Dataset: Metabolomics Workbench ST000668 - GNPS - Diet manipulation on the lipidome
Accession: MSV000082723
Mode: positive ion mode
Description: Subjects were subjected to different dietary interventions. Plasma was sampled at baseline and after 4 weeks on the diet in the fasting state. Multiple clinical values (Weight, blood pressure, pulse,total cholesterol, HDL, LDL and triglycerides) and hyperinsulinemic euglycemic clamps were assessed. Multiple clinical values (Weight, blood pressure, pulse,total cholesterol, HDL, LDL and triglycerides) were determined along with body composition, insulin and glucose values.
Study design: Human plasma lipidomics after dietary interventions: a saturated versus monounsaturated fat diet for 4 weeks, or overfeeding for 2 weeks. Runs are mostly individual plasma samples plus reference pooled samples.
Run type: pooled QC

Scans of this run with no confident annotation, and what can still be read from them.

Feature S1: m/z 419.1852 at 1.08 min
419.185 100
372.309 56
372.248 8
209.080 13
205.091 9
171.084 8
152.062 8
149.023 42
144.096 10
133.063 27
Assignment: Best ion formula, uncertain: C24H28NaO5+. This ion alone may not settle the call.

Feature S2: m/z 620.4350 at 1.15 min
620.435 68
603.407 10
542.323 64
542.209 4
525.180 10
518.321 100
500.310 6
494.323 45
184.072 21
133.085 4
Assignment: Best ion formula, uncertain: C32H62NO10+. This spectrum alone may not be enough to confirm it. Much of the strong signal is not assigned to this ion.

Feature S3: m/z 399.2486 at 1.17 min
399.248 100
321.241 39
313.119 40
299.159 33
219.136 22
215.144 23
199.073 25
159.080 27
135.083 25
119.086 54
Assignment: [M+H]+ of C18H39O7P; best candidate, uncertain: Tri(butoxyethyl)phosphate, CCCCOCCOP(=O)(OCCOCCCC)OCCOCCCC. This scan alone may not settle the call. (p = 0.52).
Candidates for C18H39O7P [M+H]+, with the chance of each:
  Tri(butoxyethyl)phosphate, CCCCOCCOP(=O)(OCCOCCCC)OCCOCCCC 59%
  tris[2-(2-methylpropoxy)ethyl] phosphate, CC(C)COCCOP(=O)(OCCOCC(C)C)OCCOCC(C)C 6%
  tris(3-propoxypropyl) phosphate, CCCOCCCOP(=O)(OCCCOCCC)OCCCOCCC 3%
  not listed 32%

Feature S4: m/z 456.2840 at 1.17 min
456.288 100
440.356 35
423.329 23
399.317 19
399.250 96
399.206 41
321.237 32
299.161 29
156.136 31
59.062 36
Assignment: Not annotated.

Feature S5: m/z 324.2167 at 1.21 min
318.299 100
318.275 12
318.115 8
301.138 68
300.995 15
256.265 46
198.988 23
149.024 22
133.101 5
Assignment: Best ion formula, uncertain: C18H30NO4+. This scan alone may not settle the call. Much of the strong signal is not assigned to this ion.

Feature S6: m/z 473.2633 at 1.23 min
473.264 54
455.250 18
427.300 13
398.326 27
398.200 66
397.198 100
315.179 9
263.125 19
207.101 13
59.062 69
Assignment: Best ion formula, uncertain: C22H43NaO7P+. This ion alone may not settle the call. Much of the strong signal is not assigned to this ion.

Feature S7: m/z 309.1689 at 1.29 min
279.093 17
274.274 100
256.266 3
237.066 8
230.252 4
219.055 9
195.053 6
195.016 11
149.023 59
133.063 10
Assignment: Best ion formula, uncertain: C17H25O5+. Much of the strong signal is not assigned to this ion.

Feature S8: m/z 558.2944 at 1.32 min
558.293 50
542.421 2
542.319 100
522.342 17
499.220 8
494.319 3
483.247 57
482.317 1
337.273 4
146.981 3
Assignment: Ion formula C26H50KNO7P+; adduct and structure open. This ion alone may not settle the call. Much of the strong signal is not assigned to this ion.

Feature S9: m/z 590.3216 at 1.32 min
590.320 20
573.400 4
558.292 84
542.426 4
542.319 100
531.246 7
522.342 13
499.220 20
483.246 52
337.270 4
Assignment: Best ion formula, uncertain: C30H50NNaO7P+. This scan alone may not settle the call. (p = 0.84)

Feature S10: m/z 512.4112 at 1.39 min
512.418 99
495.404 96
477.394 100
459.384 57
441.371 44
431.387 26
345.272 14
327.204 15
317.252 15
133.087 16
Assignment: Formula candidates: C33H54NO3+ (score 0.14, explains 80%).

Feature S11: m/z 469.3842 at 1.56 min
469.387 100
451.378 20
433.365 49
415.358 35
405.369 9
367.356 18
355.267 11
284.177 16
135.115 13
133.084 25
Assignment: Best ion formula, uncertain: C28H53O5+. This scan alone may not settle the call. (p = 0.75)

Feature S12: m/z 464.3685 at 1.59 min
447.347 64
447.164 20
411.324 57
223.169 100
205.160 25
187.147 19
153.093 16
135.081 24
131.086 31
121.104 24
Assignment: Likely formula C28H46O4 ([M+NH4]+, ion C28H50NO4+). (p = 0.75)

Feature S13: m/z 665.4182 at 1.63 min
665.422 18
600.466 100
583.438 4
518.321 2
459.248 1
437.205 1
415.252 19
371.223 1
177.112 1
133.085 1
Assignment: Best ion formula, uncertain: C32H66KO11+. This ion alone may not settle the call. Much of the strong signal is not assigned to this ion.

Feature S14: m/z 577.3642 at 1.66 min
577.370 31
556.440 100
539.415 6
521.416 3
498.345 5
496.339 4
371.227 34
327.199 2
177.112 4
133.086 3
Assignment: Best ion formula, uncertain: C28H58KO9+. This ion alone may not settle the call. Much of the strong signal is not assigned to this ion.

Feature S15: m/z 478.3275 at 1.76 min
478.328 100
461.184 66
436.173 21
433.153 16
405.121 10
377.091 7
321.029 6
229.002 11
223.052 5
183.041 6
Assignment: Ion formula C24H49NO6P+; adduct and structure open. This ion alone may not settle the call.

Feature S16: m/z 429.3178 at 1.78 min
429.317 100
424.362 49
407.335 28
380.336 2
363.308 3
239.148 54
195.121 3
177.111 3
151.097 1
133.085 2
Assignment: Best ion formula, uncertain: C22H46NaO6+. This ion alone may not settle the call.

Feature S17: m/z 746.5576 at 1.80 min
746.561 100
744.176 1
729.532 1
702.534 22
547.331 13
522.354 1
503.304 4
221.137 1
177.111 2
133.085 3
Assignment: Best ion formula, uncertain: C37H80NO13+. This scan alone may not settle the call. (p = 0.65).
Candidates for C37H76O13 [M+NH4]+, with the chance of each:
  CCCCCCCCCCCCCOCCOCCOCCOCCOCCOCCOCCOCCOCCOCCOCCOCCO 22%
  CC(C)CCCCCCCCCCOCCOCCOCCOCCOCCOCCOCCOCCOCCOCCOCCOCCO 3%
  not listed 75%

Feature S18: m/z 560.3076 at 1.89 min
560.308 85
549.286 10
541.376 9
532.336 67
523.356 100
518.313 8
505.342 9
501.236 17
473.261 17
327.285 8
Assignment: Best ion formula, uncertain: C26H52KNO7P+. This ion alone may not settle the call. Much of the strong signal is not assigned to this ion.

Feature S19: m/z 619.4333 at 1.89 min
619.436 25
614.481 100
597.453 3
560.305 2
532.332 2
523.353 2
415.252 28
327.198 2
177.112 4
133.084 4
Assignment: Best ion formula, uncertain: C31H64NaO10+. This ion alone may not settle the call. Much of the strong signal is not assigned to this ion.

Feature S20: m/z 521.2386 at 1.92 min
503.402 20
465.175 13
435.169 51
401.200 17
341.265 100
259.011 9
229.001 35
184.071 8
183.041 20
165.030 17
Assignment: Best ion formula, uncertain: C22H42NaO10S+. (p = 0.56).
Candidates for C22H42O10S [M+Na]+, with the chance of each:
  CCCCCCCCCCCCOCCOCCOCCOC(=O)CC(C(=O)O)S(=O)(=O)O 39%
  not listed 61%

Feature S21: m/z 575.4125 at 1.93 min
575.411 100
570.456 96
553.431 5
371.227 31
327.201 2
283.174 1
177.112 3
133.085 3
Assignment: Best ion formula, uncertain: C29H60NaO9+. This ion alone may not settle the call.

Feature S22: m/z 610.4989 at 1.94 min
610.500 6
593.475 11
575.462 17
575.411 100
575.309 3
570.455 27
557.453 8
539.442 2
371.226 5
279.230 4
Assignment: Likely formula C36H64O6 ([M+NH4]+, ion C36H68NO6+). Much of the strong signal is not assigned to this ion.

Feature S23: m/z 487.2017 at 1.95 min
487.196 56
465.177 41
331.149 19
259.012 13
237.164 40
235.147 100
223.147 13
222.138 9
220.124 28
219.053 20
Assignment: Not annotated.

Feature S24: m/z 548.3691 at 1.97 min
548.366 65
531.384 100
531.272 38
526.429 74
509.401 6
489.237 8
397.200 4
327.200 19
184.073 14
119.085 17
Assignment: Best ion formula, uncertain: C28H55NO7P+. Much of the strong signal is not assigned to this ion.

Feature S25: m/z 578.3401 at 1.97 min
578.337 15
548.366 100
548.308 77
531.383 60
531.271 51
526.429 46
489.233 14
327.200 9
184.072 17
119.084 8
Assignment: Best ion formula, uncertain: C28H53NO9P+. This scan alone may not settle the call. Much of the strong signal is not assigned to this ion.

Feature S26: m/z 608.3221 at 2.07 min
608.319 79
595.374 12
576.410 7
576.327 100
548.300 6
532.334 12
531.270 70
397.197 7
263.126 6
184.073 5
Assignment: Formula candidates: C35H46NO8+ (score 0.12, explains 65%).

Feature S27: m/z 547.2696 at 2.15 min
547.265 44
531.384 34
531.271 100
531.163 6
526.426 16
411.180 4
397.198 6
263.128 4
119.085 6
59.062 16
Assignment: Best ion formula, uncertain: C25H45N2O7P2+. This ion alone may not settle the call.

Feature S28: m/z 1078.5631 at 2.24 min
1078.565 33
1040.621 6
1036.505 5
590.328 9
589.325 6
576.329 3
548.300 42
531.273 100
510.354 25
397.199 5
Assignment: Best ion formula, uncertain: C66H80NO12+. This ion alone may not settle the call. Much of the strong signal is not assigned to this ion.

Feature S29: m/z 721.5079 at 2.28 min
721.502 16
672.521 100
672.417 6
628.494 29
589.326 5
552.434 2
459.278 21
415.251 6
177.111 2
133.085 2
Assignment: Best ion formula, uncertain: C36H74NaO12+. This ion alone may not settle the call.

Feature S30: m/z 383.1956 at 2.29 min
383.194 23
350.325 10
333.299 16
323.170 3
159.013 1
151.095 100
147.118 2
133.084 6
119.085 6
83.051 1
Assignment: Formula candidates: C22H27N2O4+ (score 0.35, explains 61%).

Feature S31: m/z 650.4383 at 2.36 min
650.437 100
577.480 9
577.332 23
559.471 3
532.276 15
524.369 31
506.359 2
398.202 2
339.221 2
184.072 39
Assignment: Probably PC 25:1;O, C33H64NO9P, as [M+H]+. (p = 0.71)

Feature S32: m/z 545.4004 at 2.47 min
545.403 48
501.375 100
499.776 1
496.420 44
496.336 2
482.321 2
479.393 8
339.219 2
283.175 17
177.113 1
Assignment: Best ion formula, uncertain: C28H58NaO8+. This ion alone may not settle the call. (p = 0.69)

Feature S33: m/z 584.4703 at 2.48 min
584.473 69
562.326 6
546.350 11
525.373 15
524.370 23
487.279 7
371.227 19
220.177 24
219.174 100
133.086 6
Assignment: Likely formula C30H62O9 ([M+NH4]+, ion C30H66NO9+). This scan alone may not settle the call. (p = 0.89).
Candidates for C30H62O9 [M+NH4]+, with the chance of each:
  CCCCCCCCCCCCCCOCCOCCOCCOCCOCCOCCOCCOCCO 34%
  CCCCCCCCCCCCC(C)OCCOCCOCCOCCOCCOCCOCCOCCO (in silico) 4%
  not listed 62%

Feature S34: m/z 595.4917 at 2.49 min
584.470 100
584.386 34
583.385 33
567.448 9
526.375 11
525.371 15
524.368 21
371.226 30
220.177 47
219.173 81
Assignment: Best ion formula, uncertain: C36H67O6+. This ion alone may not settle the call. Much of the strong signal is not assigned to this ion.
